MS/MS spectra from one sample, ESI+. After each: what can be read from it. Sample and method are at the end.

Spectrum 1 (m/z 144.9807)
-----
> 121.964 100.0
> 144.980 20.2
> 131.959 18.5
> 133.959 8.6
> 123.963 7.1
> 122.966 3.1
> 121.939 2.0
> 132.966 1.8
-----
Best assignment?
Likely inorganic or metal-containing ion. A better scan would help confirm this. Estimated probability 0.77. tR 12.4 min.

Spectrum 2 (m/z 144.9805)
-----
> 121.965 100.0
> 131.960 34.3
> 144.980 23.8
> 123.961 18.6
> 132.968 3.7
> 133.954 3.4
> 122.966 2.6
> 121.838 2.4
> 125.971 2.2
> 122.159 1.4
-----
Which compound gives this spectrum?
Likely inorganic or metal-containing ion. Estimated probability 0.80. tR 12.5 min.

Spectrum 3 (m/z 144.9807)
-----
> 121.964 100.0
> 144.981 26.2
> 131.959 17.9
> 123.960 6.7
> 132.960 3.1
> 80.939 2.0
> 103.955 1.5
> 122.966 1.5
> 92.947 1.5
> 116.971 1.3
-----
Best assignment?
Likely inorganic or metal-containing ion. Estimated probability 0.80. tR 12.4 min.

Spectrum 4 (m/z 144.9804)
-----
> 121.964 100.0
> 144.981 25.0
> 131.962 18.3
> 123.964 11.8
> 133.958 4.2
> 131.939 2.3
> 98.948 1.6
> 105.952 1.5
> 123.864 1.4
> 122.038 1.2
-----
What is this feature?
Likely inorganic or metal-containing ion. Estimated probability 0.80. tR 12.4 min.

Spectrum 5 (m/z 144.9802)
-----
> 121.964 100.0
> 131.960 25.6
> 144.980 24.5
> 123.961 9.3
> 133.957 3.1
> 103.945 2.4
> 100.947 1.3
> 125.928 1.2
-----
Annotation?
Likely inorganic or metal-containing ion. A better scan would help confirm this. Estimated probability 0.51. tR 12.7 min.

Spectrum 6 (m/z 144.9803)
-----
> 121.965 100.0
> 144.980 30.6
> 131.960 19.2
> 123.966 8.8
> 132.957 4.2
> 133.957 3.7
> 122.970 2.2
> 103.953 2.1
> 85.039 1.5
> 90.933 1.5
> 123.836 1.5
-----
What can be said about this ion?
Likely inorganic or metal-containing ion. Estimated probability 0.80. tR 12.3 min.

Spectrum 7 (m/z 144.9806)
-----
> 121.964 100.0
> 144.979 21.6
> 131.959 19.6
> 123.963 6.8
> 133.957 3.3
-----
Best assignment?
Likely inorganic or metal-containing ion. A better scan would help confirm this. Estimated probability 0.76. tR 12.8 min.

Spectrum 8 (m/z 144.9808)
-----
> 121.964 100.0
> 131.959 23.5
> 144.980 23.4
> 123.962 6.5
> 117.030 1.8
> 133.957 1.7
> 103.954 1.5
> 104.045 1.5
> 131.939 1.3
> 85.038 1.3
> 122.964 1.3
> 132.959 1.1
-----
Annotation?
Likely inorganic or metal-containing ion. Estimated probability 0.80. tR 12.7 min.

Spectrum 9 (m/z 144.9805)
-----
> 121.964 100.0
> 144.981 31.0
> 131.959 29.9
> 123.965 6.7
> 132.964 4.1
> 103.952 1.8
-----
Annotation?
Likely inorganic or metal-containing ion. A better scan would help confirm this. Estimated probability 0.76. tR 12.3 min.

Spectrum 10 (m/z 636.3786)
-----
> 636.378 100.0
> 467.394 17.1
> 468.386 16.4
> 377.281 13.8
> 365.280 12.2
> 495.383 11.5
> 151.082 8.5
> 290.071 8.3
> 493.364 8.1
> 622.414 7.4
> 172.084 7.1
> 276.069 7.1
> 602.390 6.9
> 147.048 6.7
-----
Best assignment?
Precursor loses H2S to 602.390. tR 12.5 min.

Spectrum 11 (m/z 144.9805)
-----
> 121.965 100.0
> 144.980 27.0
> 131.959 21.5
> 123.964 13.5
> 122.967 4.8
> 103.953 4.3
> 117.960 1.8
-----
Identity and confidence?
Likely inorganic or metal-containing ion. Estimated probability 0.80. tR 12.8 min.

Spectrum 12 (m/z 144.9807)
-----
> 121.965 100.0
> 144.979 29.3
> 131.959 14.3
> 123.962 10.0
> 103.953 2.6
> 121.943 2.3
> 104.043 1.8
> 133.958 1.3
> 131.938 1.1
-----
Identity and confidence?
Likely inorganic or metal-containing ion. Estimated probability 0.80. tR 12.5 min.

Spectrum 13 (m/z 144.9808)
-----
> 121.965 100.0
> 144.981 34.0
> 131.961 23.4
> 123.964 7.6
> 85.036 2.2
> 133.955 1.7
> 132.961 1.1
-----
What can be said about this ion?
Likely inorganic or metal-containing ion. A better scan would help confirm this. Estimated probability 0.77. tR 12.3 min.

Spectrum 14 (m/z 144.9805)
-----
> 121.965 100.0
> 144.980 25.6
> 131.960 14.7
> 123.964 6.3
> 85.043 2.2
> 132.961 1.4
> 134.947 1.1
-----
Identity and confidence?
Likely inorganic or metal-containing ion. A better scan would help confirm this. Estimated probability 0.74. tR 12.5 min.

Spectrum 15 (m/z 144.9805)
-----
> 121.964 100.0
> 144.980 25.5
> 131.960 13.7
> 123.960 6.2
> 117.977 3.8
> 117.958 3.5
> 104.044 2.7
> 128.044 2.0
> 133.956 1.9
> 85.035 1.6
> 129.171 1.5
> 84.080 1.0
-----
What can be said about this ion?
Likely inorganic or metal-containing ion. Estimated probability 0.80. tR 12.6 min.

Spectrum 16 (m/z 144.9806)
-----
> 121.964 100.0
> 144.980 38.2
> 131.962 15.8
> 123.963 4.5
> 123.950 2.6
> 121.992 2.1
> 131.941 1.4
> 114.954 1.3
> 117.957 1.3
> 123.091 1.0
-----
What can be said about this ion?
Likely inorganic or metal-containing ion. Estimated probability 0.80. tR 12.6 min.

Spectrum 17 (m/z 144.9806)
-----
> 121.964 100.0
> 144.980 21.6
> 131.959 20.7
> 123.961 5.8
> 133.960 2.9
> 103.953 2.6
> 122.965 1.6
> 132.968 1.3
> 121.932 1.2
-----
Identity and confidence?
Likely inorganic or metal-containing ion. Estimated probability 0.80. tR 12.8 min.

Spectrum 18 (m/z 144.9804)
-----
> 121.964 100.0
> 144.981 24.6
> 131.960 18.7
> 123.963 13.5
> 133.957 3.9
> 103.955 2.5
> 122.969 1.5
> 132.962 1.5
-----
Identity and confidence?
Likely inorganic or metal-containing ion. Estimated probability 0.80. tR 12.5 min.

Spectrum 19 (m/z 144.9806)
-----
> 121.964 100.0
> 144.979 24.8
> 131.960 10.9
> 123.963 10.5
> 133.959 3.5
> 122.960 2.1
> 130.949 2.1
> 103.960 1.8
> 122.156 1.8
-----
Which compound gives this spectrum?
Likely inorganic or metal-containing ion. Estimated probability 0.80. tR 12.8 min.

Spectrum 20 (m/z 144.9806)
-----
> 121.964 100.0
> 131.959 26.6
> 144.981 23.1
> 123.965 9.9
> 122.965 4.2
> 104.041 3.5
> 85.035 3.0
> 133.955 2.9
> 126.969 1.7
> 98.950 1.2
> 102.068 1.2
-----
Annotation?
Likely inorganic or metal-containing ion. Estimated probability 0.80. tR 12.5 min.

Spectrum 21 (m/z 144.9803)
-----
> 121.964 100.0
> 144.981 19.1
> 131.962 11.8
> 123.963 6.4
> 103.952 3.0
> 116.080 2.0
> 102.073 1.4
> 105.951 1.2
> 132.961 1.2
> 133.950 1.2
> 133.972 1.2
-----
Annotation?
Likely inorganic or metal-containing ion. Estimated probability 0.80. tR 12.6 min.

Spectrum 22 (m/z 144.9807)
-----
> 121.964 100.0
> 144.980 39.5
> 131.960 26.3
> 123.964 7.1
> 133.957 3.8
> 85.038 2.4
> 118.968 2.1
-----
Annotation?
Likely inorganic or metal-containing ion. A better scan would help confirm this. Estimated probability 0.75. tR 12.5 min.

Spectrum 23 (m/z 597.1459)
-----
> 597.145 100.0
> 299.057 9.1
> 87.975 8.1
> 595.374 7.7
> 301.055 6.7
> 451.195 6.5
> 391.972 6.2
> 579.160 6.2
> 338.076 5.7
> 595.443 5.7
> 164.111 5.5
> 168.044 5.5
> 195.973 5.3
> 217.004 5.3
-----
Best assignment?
Likely siloxane background ion. A better scan would help confirm this. Estimated probability 0.93. tR 12.6 min.

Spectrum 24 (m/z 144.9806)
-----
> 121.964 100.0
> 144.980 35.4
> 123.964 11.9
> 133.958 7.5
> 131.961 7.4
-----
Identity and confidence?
Likely inorganic or metal-containing ion. A better scan would help confirm this. Estimated probability 0.76. tR 12.3 min.

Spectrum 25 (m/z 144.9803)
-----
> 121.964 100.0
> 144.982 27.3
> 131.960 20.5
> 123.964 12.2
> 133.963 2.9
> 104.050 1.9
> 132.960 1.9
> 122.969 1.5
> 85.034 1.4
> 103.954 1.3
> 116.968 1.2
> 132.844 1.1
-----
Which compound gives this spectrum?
Likely inorganic or metal-containing ion. Estimated probability 0.80. tR 12.7 min.

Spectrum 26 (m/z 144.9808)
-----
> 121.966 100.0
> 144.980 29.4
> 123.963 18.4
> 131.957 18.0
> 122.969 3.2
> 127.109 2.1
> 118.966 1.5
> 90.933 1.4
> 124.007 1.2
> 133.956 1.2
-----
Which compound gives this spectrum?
Likely inorganic or metal-containing ion. Estimated probability 0.80. tR 12.3 min.

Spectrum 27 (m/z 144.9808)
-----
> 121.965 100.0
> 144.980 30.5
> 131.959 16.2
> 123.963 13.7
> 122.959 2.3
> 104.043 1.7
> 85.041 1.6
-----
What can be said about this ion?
Likely inorganic or metal-containing ion. A better scan would help confirm this. Estimated probability 0.76. tR 12.7 min.

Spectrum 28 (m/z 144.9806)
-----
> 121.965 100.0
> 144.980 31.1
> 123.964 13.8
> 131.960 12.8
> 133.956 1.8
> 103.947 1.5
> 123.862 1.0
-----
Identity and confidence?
Likely inorganic or metal-containing ion. A better scan would help confirm this. Estimated probability 0.75. tR 12.5 min.

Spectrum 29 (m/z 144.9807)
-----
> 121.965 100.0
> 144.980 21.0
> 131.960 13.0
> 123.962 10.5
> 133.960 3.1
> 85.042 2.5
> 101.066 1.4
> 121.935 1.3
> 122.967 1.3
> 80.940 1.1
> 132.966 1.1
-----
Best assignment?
Likely inorganic or metal-containing ion. Estimated probability 0.80. tR 12.8 min.

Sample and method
Acquired on: maXis 4G
Study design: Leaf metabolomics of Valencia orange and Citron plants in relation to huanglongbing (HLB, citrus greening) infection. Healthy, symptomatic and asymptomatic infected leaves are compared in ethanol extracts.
Sample metadata: run type: blank
Dataset: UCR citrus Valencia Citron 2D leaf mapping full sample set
